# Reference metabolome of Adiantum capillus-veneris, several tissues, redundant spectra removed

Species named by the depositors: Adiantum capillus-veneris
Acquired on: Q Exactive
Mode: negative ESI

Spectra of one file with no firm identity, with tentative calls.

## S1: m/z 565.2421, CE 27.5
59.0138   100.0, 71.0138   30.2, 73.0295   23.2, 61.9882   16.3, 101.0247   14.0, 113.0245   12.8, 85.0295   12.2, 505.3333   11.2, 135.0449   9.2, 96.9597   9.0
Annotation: Small ions: 113.0245 C5H5O3-, 101.0247 C4H5O3-, 85.0295 C4H5O2-, 73.0295 C3H5O2-, 71.0138 C3H3O2-, 59.0138 C2H3O2-.

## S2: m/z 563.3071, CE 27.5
315.2539   100.0 "C18H35O4-", 59.0138   13.0 "C2H3O2-", 116.9284   10.8, 61.9884   6.7, 71.0138   5.4 "C3H3O2-", 316.2556   5.1, 313.2374   3.3, 329.2685   3.3, 297.2412   3.0, 73.0295   2.7
Annotation: Ion formula probably C27H47O12-. Confidence 0.80.

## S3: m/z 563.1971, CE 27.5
88.9881   100.0 "C2HO4-", 59.0138   17.3 "C2H3O2-", 60.9930   16.5 "CHO3-", 473.1824   11.8, 485.1809   11.0, 503.1926   11.0, 533.2018   9.7, 71.0138   7.5 "C3H3O2-", 329.1028   7.2, 491.1930   7.2
Annotation: Ion formula probably C24H35O15-. Confidence 0.51.

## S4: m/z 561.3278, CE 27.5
561.3276   100.0 "C28H49O11- (precursor)", 61.9883   32.4, 59.0138   30.8 "C2H3O2-", 519.3174   25.3 "C26H47O10-", 501.3072   21.2 "C26H45O9-", 357.2642   19.2, 71.0138   16.7 "C3H3O2-", 339.2539   10.6 "C20H35O4-", 101.0244   8.1 "C4H5O3-", 85.0296   7.1 "C4H5O2-"
Annotation: Ion formula C28H49O11-; adduct and structure open. Confidence 0.97.

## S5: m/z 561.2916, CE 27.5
313.2382   100.0 "C18H33O4-", 59.0138   31.4 "C2H3O2-", 61.9883   20.0, 71.0136   9.5 "C3H3O2-", 327.2538   6.8, 73.0295   5.5 "C3H5O2-", 314.2420   5.3, 357.2635   4.8, 101.0244   4.5 "C4H5O3-", 339.2539   4.2 "C20H35O4-"
Annotation: Ion formula probably C27H45O12-. Confidence 0.86.

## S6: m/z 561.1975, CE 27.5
151.0401   100.0 "C8H7O3-", 136.0166   66.8 "C7H4O3-•", 357.1341   64.2, 121.0295   5.5 "C7H5O2-", 342.1102   4.6, 358.1373   4.6, 122.0376   3.6, 152.0434   3.0, 137.0231   2.4, 160.0528   1.7
Annotation: Ion C28H33O12-, likely [M-H]- of C28H34O12; structure open. Class: Lignan glycosides. Confidence 0.99.
Possible structures for C28H34O12 [M-H]- (probability): COc1cc(C2OCC3C(c4ccc(OC5OC(COC(C)=O)C(O)C(O)C5O)c(OC)c4)OCC23)ccc1O (in silico) (0.07); COc1cc(C2OCC3C(c4ccc(OC5OC(CO)C(O)C(O)C5OC(C)=O)c(OC)c4)OCC23)ccc1O (in silico) (0.03); something else (0.90)

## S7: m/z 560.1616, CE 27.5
106.0662   100.0 "C7H8N-", 150.0560   81.2 "C8H8NO2-", 398.1089   30.8, 194.0457   26.5 "C9H8NO4-", 356.0984   21.9 "C15H18NO9-", 164.0716   19.3 "C9H10NO2-", 192.0667   12.9 "C10H10NO3-", 236.0563   8.0 "C11H10NO5-", 59.0138   4.7 "C2H3O2-", 108.0819   4.6 "C7H10N-"
Annotation: Ion C23H30NO15-, likely [M-H]- of C23H31NO15; structure open. Confidence 0.88.

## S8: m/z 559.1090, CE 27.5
133.0146   100.0 "C4H5O5-", 96.9600   54.5, 135.0451   42.1 "C8H7O2-", 115.0035   39.4 "C4H3O4-", 70.8988   38.1, 163.0398   35.1 "C9H7O3-", 71.0138   30.1 "C3H3O2-", 70.9023   27.4, 327.0876   25.2 "C18H15O6-", 248.1275   24.1
Annotation: Ion formula probably C26H23O14-. Confidence 0.79.

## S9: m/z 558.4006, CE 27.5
59.0138   100.0 "C2H3O2-", 281.2485   43.1 "C18H33O2-", 457.3170   38.0 "C25H45O7-", 82.9610   28.0, 80.9652   17.3, 83.0139   13.5 "C4H3O2-", 96.9765   6.4, 439.3044   6.1, 78.9591   5.9, 71.0138   5.5 "C3H3O2-"
Annotation: Ion formula probably C30H56NO8-. Confidence 0.58.

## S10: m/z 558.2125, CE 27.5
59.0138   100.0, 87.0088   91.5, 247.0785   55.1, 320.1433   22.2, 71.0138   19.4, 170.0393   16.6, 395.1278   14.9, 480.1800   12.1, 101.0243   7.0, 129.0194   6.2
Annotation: Small ions: 129.0194 C5H5O4-, 101.0243 C4H5O3-, 87.0088 C3H3O3-, 71.0138 C3H3O2-, 59.0138 C2H3O2-.

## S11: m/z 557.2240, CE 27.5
59.0138   100.0 "C2H3O2-", 71.0139   2.9, 335.2230   1.3, 221.0822   1.0
Annotation: Ion formula probably C26H37O13-. Confidence 0.68.

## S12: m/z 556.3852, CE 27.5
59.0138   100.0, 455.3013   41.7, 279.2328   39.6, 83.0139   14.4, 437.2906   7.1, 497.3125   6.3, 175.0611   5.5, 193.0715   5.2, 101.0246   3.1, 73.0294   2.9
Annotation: Ranked ion formulas (unconfirmed): C30H54NO8-, score 0.89. Assuming C30H54NO8-: peaks explained: 497.3125 C27H45O8-, 455.3013 C25H43O7-, 437.2906 C25H41O6-, 279.2328 C18H31O2-, 193.0715 C7H13O6-, 175.0611 C7H11O5-, 83.0139 C4H3O2-, 59.0138 C2H3O2-.

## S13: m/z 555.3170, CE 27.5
319.2276   100.0, 253.0926   48.3 "C9H17O8-", 59.0138   31.6 "C2H3O2-", 301.2174   25.1 "C20H29O2-", 219.1391   21.4 "C14H19O2-", 175.1492   15.1 "C13H19-", 71.0138   14.7 "C3H3O2-", 351.2171   13.8, 89.0243   10.2 "C3H5O3-", 101.0243   9.8 "C4H5O3-"
Annotation: Ion formula C29H47O10-; adduct and structure open. Confidence 0.98.

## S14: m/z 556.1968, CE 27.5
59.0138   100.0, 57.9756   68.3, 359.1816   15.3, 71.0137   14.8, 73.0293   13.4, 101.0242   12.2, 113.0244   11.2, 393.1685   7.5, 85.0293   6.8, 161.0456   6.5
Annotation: Small ions: 161.0456 C6H9O5-, 113.0244 C5H5O3-, 101.0242 C4H5O3-, 85.0293 C4H5O2-, 73.0293 C3H5O2-, 71.0137 C3H3O2-, 59.0138 C2H3O2-. Ranked ion formulas (unconfirmed): C24H34N3O10S-, score 0.41.

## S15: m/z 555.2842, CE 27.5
555.2840   100.0 "C25H47O11S- (precursor)", 80.9652   61.6 "HO3S-", 225.0074   13.4 "C6H9O7S-", 94.9809   12.4 "CH3O3S-", 164.9861   10.4 "C4H5O5S-", 79.9574   8.3, 71.0138   7.0 "C3H3O2-", 148.9915   5.7 "C4H5O4S-", 78.9860   4.9 "CH3O2S-", 152.9863   4.3 "C3H5O5S-"
Annotation: A weak lead: SQMG 16:0, C25H48O11S, [M-H]-. Confidence 0.62.
